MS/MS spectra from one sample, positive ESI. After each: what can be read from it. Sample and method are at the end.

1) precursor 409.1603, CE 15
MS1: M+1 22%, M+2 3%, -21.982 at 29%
105.0686 <1>
107.0865 <1> "C8H11+"
133.0646 <1> "C9H9O+"
145.1028 <1>
159.1162 <1> "C12H15+"
395.3253 <1>
409.1604 <100> "precursor"
Annotation: Ion formula probably C22H26NaO6+. Eluted at 701 s.

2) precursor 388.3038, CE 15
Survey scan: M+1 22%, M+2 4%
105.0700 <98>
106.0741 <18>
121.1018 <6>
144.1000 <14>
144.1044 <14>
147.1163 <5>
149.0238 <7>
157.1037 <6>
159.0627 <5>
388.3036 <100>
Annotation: Candidate ion formulas, none certain: C21H42NO5+ 0.55. Under C21H42NO5+: fragments: 147.1163 C11H15+, 121.1018 C9H13+, 105.0700 C8H9+. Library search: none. Eluted at 701 s.

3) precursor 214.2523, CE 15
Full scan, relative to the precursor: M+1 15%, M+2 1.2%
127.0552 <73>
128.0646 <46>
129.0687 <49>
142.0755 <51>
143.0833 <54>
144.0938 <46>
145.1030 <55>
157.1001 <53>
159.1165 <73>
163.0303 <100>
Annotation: Ion formula probably C14H32N+. Some main peaks are unassigned, so the spectrum may be mixed. Eluted at 703 s.

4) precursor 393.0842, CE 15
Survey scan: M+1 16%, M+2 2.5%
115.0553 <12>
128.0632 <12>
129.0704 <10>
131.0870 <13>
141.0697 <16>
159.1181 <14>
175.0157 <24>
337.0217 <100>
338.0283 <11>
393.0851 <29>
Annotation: Low-mass fragments fit 141.0697 C11H9+, 129.0704 C10H9+. No confident formula. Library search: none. Eluted at 704 s.

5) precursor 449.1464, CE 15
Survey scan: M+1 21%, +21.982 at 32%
147.1174 <5> "C11H15+"
163.0155 <8> "C5H8O4P+"
175.0162 <8> "C6H8O4P+"
260.9920 <19> "C5H11O8P2+"
337.0225 <100> "C11H15O8P2+"
338.0260 <13>
393.0846 <66> "C15H23O8P2+"
394.0927 <5>
449.1430 <5>
449.1530 <4> "precursor"
Annotation: Ion formula probably C19H31O8P2+. Eluted at 705 s.
Structure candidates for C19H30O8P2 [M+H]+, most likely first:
  CC(C)(C)c1ccc(OP2(=O)OCC3(COP(=O)(O)OC3)CO2)c(C(C)(C)C)c1 (31%)
  something else (69%)

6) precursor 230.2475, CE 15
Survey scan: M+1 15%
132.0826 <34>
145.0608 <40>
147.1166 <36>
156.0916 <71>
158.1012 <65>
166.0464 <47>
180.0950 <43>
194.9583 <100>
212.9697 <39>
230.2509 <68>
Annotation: No confident formula. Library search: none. Eluted at 706 s.

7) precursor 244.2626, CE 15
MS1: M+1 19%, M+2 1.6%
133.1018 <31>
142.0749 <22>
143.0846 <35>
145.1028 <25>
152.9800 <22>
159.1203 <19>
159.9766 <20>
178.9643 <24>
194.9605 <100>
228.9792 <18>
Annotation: Ion formula probably C15H34NO+. This scan alone may not settle the call. Some main peaks are unassigned, so the spectrum may be mixed. Eluted at 708 s.

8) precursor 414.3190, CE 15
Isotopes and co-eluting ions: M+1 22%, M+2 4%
105.0687 <3>
109.1020 <3> "C8H13+"
113.8658 <2>
119.0860 <10> "C9H11+"
123.1176 <2> "C9H15+"
144.1019 <18> "C7H14NO2+"
145.1011 <2> "C11H13+"
147.1176 <3> "C11H15+"
235.2074 <2>
414.3202 <100> "precursor"
Annotation: Ion formula probably C23H44NO5+. Eluted at 709 s.

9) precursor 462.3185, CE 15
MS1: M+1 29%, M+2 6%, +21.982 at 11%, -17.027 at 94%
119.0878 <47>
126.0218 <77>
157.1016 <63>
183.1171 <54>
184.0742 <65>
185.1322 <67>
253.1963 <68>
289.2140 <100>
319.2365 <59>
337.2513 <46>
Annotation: Low-mass fragments fit 157.1016 C12H13+. No confident formula. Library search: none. Eluted at 712 s.

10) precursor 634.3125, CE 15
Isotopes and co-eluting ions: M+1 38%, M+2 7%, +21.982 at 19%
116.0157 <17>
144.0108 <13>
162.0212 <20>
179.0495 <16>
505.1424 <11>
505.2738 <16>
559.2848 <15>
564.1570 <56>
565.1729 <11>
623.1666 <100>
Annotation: Ion formula probably C32H48N3O8S+. Some main peaks are unassigned, so the spectrum may be mixed. Eluted at 714 s.

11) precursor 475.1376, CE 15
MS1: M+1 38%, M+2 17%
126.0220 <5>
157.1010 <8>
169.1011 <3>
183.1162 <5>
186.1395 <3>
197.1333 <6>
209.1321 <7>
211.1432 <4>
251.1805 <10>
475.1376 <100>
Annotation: Low-mass fragments fit 169.1011 C13H13+, 157.1010 C12H13+. No confident formula. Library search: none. Eluted at 714 s.

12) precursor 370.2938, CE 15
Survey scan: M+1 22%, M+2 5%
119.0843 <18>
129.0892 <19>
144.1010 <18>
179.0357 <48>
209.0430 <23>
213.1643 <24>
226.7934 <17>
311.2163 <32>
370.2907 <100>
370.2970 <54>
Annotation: No confident formula. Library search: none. Eluted at 715 s.

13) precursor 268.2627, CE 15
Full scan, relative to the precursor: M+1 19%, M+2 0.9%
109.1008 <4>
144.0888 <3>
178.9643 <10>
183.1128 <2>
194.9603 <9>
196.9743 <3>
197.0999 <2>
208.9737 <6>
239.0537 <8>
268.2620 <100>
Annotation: Composition C17H34NO+; not identified further. This scan alone may not settle the call. Eluted at 715 s.

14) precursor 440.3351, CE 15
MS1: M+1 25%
105.0707 <2> "C8H9+"
107.0863 <2> "C8H11+"
121.1001 <2>
135.1170 <3> "C10H15+"
144.1023 <13> "C7H14NO2+"
145.0508 <1>
145.1014 <3> "C11H13+"
159.1164 <2> "C12H15+"
426.3680 <2>
440.3355 <100> "precursor"
Annotation: Ion C25H46NO5+, likely [M+H]+ of C25H45NO5; structure open. Eluted at 718 s.
Structure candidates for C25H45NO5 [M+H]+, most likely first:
  CCCCCC=CCC=CCCCCCC(O)CC(=O)OC(CCC(=O)[O-])[N+](C)(C)C (in silico) (15%)
  something else (85%)

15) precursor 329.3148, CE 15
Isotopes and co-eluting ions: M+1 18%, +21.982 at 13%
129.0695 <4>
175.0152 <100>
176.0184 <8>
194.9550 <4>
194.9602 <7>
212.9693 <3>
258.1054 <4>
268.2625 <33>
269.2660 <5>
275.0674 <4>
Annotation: Composition C19H41N2O2+; not identified further. This scan alone may not settle the call. Some main peaks are unassigned, so the spectrum may be mixed. Eluted at 720 s.

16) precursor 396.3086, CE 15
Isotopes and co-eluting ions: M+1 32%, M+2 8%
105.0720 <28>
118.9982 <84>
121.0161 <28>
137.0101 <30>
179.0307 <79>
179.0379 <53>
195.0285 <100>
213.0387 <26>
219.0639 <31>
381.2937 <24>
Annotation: Ion formula probably C23H42NO4+. This scan alone may not settle the call. Some main peaks are unassigned, so the spectrum may be mixed. Eluted at 724 s.

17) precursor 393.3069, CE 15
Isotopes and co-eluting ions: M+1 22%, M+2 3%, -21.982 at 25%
126.0526 <9> "C4H9NNaO2+"
268.2625 <61> "C17H34NO+"
269.2661 <12>
290.2443 <43> "C17H33NNaO+"
291.2446 <5>
335.3020 <100> "C19H40N2NaO+"
336.3011 <11>
336.3095 <9>
393.3070 <41> "precursor"
Annotation: [M+Na]+ of C21H42N2O3; probably Myristamidopropyl betaine, CCCCCCCCCCCCCC(=O)NCCC[N+](C)(C)CC(=O)[O-] or a near isomer. Class: Carboxylic acids and derivatives. Eluted at 726 s.
Structure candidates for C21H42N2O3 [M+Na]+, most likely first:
  Myristamidopropyl betaine, CCCCCCCCCCCCCC(=O)NCCC[N+](C)(C)CC(=O)[O-] (72%)
  something else (28%)

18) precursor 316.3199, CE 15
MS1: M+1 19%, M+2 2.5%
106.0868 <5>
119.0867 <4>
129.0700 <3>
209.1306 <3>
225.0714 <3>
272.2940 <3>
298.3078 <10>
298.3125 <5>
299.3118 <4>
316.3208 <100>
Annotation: Ion formula probably C19H42NO2+. This scan alone may not settle the call. Eluted at 728 s.

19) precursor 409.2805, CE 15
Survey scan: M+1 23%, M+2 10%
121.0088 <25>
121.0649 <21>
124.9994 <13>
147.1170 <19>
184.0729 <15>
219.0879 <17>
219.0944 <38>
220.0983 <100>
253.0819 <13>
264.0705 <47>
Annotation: Ion formula probably C21H42KN2O3+. This ion alone may not settle the call. Eluted at 729 s.

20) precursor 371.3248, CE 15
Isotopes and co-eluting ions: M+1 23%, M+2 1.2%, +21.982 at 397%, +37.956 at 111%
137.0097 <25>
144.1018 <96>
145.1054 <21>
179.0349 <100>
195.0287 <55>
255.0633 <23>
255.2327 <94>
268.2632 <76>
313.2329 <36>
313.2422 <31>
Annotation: Ion formula probably C21H43N2O3+. Eluted at 729 s.

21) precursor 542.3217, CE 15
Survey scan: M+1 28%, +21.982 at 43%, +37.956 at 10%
125.0003 <11> "C2H6O4P+"
184.0735 <100> "C5H15NO4P+"
185.0766 <5>
Annotation: Probably LPC 20:5, C28H48NO7P, as [M+H]+. Eluted at 731 s.

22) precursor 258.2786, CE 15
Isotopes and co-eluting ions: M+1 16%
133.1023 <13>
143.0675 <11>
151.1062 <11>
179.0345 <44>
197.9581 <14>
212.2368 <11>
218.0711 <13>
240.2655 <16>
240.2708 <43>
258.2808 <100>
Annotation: Composition C16H36NO+; not identified further. This scan alone may not settle the call. Eluted at 731 s.

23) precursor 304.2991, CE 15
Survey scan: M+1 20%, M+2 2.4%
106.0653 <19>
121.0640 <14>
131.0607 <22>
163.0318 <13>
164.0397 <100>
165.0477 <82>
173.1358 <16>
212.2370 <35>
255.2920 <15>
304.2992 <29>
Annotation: Ion formula probably C21H38N+. This scan alone may not settle the call. Some main peaks are unassigned, so the spectrum may be mixed. Eluted at 733 s.

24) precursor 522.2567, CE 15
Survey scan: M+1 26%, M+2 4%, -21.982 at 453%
104.1099 <14>
124.9969 <11>
125.0018 <24>
146.0271 <11>
184.0733 <69>
341.3034 <100> "C21H41O3+"
354.2974 <13>
479.2178 <36> "C23H37NaO7P+"
480.2175 <16>
522.2556 <13> "precursor"
Annotation: Probably LPE 20:5, C25H42NO7P, as [M+Na]+. This ion alone may not settle the call. Eluted at 737 s.

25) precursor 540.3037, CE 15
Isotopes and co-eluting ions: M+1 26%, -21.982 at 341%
104.1074 <28> "C5H14NO+"
125.0003 <6>
146.9823 <6> "C2H5NaO4P+"
184.0735 <41>
335.2566 <3>
481.2304 <100> "C23H39NaO7P+"
482.2343 <23>
483.2361 <4>
524.3115 <4>
540.3017 <16> "precursor"
Annotation: Ion C26H48NNaO7P+, likely [M+Na]+ of C26H48NO7P; structure open. Class: Glycerophospholipids. Eluted at 739 s.

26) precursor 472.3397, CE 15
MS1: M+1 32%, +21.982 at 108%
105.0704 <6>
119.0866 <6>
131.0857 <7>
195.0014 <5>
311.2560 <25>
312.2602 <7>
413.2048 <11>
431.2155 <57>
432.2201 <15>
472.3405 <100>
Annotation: Low-mass fragments fit 131.0857 C10H11+, 105.0704 C8H9+. No confident formula. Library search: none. Eluted at 740 s.

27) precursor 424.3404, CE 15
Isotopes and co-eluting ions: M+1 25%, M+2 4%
105.0700 <2> "C8H9+"
109.1016 <2> "C8H13+"
119.0857 <2> "C9H11+"
133.1023 <2>
144.1030 <9> "C7H14NO2+"
147.1179 <1> "C11H15+"
161.1328 <2> "C12H17+"
245.2250 <2>
263.2355 <2>
424.3401 <100> "precursor"
Annotation: Composition C25H46NO4+; not identified further. Class: Fatty Acyls. This scan alone may not settle the call. Eluted at 744 s.

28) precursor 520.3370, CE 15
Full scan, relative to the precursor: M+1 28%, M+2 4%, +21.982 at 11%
125.0002 <12> "C2H6O4P+"
184.0735 <100> "C5H15NO4P+"
185.0765 <5>
Annotation: Ion C26H51NO7P+, likely [M+H]+ of C26H50NO7P; structure open. Class: Glycerophospholipids. Eluted at 748 s.

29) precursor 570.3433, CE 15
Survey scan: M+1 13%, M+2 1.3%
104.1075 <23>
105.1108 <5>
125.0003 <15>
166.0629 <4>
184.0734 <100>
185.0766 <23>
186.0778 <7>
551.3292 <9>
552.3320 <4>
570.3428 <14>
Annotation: Probably LPC 22:6, C30H50NO7P, as [M+H]+. What was isolated is the M+2 isotope of that ion. Eluted at 752 s.

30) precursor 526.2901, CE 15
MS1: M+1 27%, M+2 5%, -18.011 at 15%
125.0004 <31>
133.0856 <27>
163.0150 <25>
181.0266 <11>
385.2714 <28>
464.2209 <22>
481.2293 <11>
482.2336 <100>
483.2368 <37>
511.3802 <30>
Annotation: Composition C27H45NO7P+; not identified further. This scan alone may not settle the call. Eluted at 752 s.

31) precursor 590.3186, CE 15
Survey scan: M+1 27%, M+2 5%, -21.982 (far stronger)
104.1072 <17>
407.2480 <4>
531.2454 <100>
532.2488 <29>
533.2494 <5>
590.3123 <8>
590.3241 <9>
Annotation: Composition C30H50NNaO7P+; not identified further. This ion alone may not settle the call. Eluted at 753 s.

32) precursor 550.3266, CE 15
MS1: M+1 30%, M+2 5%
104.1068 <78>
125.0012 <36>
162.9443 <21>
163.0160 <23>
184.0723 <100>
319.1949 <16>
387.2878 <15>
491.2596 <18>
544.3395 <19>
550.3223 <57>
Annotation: Ion formula probably C30H49NO6P+. This ion alone may not settle the call. Eluted at 754 s.

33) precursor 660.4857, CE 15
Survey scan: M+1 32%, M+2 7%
117.0915 <5> "C6H13O2+"
133.0864 <41> "C6H13O3+"
134.0901 <3>
177.1119 <18> "C8H17O4+"
221.1380 <4> "C10H21O5+"
503.3052 <9> "C22H47O12+"
643.4585 <61>
644.4619 <21>
645.4631 <5>
660.4853 <100> "precursor"
Annotation: Composition C32H70NO12+; not identified further. Class: Organooxygen compounds. Eluted at 756 s.

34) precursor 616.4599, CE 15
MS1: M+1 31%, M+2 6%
117.0911 <8> "C6H13O2+"
133.0867 <63> "C6H13O3+"
177.1124 <31> "C8H17O4+"
221.1392 <7> "C10H21O5+"
459.2786 <18> "C20H43O11+"
555.4089 <5> "C28H59O10+"
599.4338 <100> "C30H63O11+"
600.4377 <31>
601.4400 <7>
616.4601 <96> "precursor"
Annotation: Tentatively CCCCCCCCCCOCCOCCOCCOCCOCCOCCOCCOCCOCCOCCO or a related isomer (C30H62O11, [M+NH4]+). Class: Organooxygen compounds. Eluted at 757 s.
Structure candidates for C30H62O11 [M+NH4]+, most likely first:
  CCCCCCCCCCOCCOCCOCCOCCOCCOCCOCCOCCOCCOCCO (33%)
  something else (67%)

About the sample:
Mass spectrometer: Waters SYNAPT G2-S
